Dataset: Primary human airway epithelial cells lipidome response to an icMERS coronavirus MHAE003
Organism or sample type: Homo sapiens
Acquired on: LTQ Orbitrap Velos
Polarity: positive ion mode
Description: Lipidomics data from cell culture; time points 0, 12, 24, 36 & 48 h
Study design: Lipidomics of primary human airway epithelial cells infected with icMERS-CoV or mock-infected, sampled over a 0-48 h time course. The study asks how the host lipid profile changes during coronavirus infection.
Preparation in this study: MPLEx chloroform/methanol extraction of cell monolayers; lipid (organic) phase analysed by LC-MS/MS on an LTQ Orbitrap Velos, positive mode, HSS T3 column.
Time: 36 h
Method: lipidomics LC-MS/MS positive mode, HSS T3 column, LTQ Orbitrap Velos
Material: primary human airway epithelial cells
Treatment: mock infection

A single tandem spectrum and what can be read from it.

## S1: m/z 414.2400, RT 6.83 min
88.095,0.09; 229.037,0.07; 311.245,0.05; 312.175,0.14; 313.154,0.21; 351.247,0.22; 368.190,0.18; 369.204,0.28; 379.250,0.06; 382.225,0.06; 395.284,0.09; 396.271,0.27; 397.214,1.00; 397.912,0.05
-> Losses from the precursor: NH3 to 397.214. Candidate ion formulas, none certain: C20H36N3O4S+ (score 0.40, explains 42%). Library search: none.
